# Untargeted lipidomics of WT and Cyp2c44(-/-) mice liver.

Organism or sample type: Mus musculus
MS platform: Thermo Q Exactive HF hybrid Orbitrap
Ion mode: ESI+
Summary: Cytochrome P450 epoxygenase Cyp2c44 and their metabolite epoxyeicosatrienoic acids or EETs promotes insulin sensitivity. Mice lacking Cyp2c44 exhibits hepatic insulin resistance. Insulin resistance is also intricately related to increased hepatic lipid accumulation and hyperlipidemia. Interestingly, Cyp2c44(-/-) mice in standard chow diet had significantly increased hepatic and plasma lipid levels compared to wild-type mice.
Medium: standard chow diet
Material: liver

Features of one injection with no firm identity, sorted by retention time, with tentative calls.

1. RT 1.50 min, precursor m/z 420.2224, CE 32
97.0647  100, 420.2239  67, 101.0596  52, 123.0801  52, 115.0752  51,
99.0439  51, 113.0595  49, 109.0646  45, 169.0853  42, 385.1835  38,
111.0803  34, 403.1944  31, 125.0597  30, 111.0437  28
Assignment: Best ion formula, uncertain: C19H34NO9+.

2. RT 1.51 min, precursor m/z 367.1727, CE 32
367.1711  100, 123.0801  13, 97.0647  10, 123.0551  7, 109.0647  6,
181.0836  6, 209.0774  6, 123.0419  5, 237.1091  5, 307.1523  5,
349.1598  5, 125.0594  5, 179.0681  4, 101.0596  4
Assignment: Best ion formula, uncertain: C17H28NaO7+. The spectrum may be mixed.
Ranked candidates for C17H28O7 [M+Na]+: 0.08 Monic acid A, CC(=CC(=O)O)CC1OCC(CC2OC2C(C)C(C)O)C(O)C1O | 0.03 CCCCC1CC(=O)C2(O)OC3C(C)C(O)C(C)C(O)C3OC2O1 | 0.89 none of these

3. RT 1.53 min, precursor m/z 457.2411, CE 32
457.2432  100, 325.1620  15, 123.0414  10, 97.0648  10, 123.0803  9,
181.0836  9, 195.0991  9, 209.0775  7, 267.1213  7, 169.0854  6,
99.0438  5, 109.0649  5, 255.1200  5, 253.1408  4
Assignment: Ion C21H38NaO9+, likely [M+Na]+ of C21H38O9; structure open.
Ranked candidates for C21H38O9 [M+Na]+: 0.14 C(COCC(COCCCOCC1CO1)OCCCOCC1CO1)COCC1CO1 | 0.86 none of these

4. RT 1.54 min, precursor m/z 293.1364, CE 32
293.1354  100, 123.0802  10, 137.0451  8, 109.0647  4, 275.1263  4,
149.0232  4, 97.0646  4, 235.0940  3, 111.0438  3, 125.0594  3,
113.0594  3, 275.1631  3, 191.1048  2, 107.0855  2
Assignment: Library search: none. Candidate ion formulas, none certain: C14H22NaO5+ (score 0.42, explains 96%). Losses from the precursor: H2O to 275.1263. Fragments with one fitting formula: 107.0855 C8H11+.

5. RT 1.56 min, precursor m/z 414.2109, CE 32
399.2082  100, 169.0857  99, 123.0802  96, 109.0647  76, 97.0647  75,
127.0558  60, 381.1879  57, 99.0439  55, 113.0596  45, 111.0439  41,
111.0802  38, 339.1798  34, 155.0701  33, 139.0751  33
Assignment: Ion formula C18H33NNaO8+; adduct and structure open. Another ion of the same compound would help confirm this. The spectrum may be mixed.

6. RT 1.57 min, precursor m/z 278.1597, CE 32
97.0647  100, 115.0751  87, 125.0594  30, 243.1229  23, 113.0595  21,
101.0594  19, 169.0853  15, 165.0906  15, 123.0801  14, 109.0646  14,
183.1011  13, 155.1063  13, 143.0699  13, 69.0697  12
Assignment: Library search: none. Candidate ion formulas, none certain: C12H24NO6+ (score 0.90, explains 100%). Losses from the precursor: H2O + NH3 to 243.1229. Fragments with one fitting formula: 69.0697 C5H9+.

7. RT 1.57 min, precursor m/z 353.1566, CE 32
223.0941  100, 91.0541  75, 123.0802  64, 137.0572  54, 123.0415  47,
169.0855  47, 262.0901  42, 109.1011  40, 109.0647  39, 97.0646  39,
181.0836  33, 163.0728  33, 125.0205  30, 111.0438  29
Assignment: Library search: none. Candidate ion formulas, none certain: C16H26NaO7+ (score 0.49, explains 91%). Fragments with one fitting formula: 109.1011 C8H13+, 91.0541 C7H7+. Commonly read as 91.0541 (benzyl or tropylium), though other structures fit. The spectrum may be mixed.

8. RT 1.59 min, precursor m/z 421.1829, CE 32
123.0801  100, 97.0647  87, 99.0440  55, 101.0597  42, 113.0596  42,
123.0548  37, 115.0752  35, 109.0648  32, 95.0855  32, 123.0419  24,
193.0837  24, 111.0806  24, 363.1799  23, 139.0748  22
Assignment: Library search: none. No formula scored well. Fragments with one fitting formula: 111.0806 C7H11O+, 95.0855 C7H11+. The spectrum may be mixed.
